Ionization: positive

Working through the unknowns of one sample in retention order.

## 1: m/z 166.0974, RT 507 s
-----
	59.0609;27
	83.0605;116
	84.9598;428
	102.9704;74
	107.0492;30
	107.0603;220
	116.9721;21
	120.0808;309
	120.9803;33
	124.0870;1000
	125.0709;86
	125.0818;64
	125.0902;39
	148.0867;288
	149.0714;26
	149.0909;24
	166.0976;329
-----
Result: Ion C8H12N3O+, likely [M+H]+ of C8H11N3O; structure open. Confidence 0.74.
Annotated peaks: 83.0605 C4H7N2+ loss of C4H5NO; 107.0603 C6H7N2+ loss of C2H5NO; 124.0870 C6H10N3+ loss of C2H2O; 125.0709 C6H9N2O+ loss of C2H3N; 148.0867 C8H10N3+ loss of H2O; 166.0976 C8H12N3O+ precursor

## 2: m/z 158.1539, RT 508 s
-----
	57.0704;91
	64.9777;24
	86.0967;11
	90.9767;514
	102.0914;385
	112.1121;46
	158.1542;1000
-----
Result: Ion C9H20NO+, likely [M+H]+ of C9H19NO; structure open.

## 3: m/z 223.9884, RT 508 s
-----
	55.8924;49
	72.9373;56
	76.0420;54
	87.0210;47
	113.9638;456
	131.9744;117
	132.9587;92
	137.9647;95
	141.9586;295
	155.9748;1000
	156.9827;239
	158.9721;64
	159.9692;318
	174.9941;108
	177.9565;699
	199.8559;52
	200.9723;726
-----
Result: Reads as inorganic or metal-containing ion. Confidence 0.80.

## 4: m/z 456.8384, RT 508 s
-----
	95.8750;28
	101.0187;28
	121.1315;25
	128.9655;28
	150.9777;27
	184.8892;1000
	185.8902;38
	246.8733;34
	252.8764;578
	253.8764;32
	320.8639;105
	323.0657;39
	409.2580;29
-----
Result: Reads as inorganic or metal-containing ion. Confidence 0.80.

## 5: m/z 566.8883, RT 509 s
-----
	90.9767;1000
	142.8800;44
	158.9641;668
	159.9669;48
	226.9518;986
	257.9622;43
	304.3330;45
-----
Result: Reads as inorganic or metal-containing ion. Confidence 0.80.

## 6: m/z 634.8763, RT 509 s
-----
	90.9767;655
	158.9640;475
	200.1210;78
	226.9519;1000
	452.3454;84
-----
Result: Reads as inorganic or metal-containing ion. Confidence 0.80.

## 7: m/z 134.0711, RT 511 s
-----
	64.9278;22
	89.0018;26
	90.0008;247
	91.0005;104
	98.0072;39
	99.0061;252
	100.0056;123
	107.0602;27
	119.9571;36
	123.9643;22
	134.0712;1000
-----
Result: Tentative composition C7H8N3+. This spectrum alone may not be enough to confirm it.

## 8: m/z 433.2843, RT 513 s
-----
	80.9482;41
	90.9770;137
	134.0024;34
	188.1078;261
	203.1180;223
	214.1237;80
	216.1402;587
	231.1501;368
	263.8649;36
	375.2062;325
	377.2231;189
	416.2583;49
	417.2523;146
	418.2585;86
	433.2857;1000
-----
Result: The ion is C28H37N2O2+. Confidence 0.99.
Annotated peaks: 188.1078 C12H14NO+; 203.1180 C12H15N2O+; 214.1237 C14H16NO+; 231.1501 C14H19N2O+; 375.2062 C24H27N2O2+ loss of C4H10; 377.2231 C24H29N2O2+ loss of C4H8; 416.2583 C28H34NO2+ loss of NH3; 417.2523 C27H33N2O2+ loss of CH4; 433.2857 C28H37N2O2+ precursor

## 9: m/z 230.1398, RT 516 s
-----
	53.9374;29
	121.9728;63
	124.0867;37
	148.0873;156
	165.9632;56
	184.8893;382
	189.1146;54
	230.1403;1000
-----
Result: Tentative composition C12H16N5+. Another ion of the same compound would help confirm this.

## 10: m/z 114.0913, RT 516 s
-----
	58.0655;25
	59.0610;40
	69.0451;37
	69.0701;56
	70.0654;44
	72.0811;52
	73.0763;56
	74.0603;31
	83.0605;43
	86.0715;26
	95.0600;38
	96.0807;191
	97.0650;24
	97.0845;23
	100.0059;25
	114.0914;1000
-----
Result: Ion C6H12NO+, likely [M+H]+ of C6H11NO; structure open. Confidence 0.83.
Ranked candidates for C6H11NO [M+H]+: Caprolactam, OC1=NCCCCC1: 0.13; 1-(1-amino-2-methylcyclopropyl)ethanone, CC(=O)C1(N)CC1C: 0.10; 1-(prop-1-en-2-ylamino)propan-2-one, C=C(C)NCC(C)=O: 0.05; other: 0.72
Annotated peaks: 58.0655 C3H8N+ loss of C3H4O; 69.0701 C5H9+ loss of CH3NO; 70.0654 C4H8N+ loss of C2H4O; 72.0811 C4H10N+ loss of C2H2O; 74.0603 C3H8NO+ loss of C3H4; 96.0807 C6H10N+ loss of H2O; 97.0650 C6H9O+ loss of NH3; 114.0914 C6H12NO+ precursor

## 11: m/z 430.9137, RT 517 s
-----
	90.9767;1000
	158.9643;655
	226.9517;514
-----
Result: Reads as salt cluster ion (C6H6O12Na7+). Confidence 0.84.

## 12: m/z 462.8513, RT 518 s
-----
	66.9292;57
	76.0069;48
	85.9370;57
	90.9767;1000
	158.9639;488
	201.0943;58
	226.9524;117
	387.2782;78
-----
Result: Reads as salt cluster ion (C4H8O10Cl2Na6K+). Confidence 0.87.

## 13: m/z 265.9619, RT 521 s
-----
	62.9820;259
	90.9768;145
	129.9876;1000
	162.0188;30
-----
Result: Reads as inorganic or metal-containing ion. Confidence 0.80.

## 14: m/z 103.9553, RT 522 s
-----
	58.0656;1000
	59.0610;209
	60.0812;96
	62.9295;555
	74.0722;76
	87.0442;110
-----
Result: Formula: undetermined. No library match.

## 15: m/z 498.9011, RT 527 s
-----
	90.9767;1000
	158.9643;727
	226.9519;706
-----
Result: Reads as salt cluster ion (C7H3O10F6Na6+). Confidence 0.96.

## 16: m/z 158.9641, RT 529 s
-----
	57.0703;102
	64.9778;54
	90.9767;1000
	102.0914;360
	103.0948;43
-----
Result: Reads as inorganic or metal-containing ion. Confidence 0.80.

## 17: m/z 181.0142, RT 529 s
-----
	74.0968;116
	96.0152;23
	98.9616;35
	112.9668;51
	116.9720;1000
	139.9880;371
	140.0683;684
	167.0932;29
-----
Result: Reads as inorganic or metal-containing ion. Confidence 0.80.

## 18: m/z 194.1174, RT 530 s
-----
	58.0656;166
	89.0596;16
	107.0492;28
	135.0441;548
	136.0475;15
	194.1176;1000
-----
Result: Tentatively (4-carboxyphenyl)methyl-trimethylazanium, C[N+](C)(C)Cc1ccc(C(=O)O)cc1 (C11H16NO2, [M]+). Confidence 0.58.
Ranked candidates for C11H16NO2 [M]+: (4-carboxyphenyl)methyl-trimethylazanium, C[N+](C)(C)Cc1ccc(C(=O)O)cc1: 0.58; (3-carboxyphenyl)methyl-trimethylazanium, C[N+](C)(C)Cc1cccc(C(=O)O)c1: 0.06; other: 0.36
Annotated peaks: 58.0656 C3H8N+ loss of C8H8O2; 107.0492 C7H7O+ loss of C4H9NO; 135.0441 C8H7O2+ loss of C3H9N; 194.1176 C11H16NO2+ precursor

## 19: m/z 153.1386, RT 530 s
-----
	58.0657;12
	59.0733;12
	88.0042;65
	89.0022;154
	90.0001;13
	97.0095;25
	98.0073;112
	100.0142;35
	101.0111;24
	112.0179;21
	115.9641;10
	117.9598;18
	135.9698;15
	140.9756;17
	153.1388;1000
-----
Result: Tentative composition C9H17N2+. A better scan would help confirm this.

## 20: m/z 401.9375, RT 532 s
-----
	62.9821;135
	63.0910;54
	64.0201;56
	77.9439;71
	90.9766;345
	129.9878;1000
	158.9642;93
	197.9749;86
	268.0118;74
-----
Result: Reads as inorganic or metal-containing ion. Confidence 0.80.

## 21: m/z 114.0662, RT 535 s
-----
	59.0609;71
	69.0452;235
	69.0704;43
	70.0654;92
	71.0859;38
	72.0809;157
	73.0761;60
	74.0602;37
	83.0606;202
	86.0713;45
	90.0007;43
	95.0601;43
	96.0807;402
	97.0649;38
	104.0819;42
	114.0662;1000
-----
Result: Tentative composition C4H8N3O+.

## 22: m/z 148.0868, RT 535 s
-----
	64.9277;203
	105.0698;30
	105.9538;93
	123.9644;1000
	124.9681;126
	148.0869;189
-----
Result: Tentative composition C8H10N3+. This spectrum alone may not be enough to confirm it. Much of the strong signal is not assigned to this ion.

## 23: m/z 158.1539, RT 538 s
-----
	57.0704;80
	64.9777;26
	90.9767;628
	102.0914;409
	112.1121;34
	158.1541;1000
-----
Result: Ion C9H20NO+, likely [M+H]+ of C9H19NO; structure open.

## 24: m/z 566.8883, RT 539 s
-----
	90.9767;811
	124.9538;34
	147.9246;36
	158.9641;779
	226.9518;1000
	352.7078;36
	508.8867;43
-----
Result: Reads as inorganic or metal-containing ion. Confidence 0.80.

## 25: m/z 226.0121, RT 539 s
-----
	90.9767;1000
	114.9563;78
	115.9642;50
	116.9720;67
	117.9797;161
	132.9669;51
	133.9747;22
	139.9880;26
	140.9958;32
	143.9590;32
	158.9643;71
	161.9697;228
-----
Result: Reads as inorganic or metal-containing ion. Confidence 0.80.
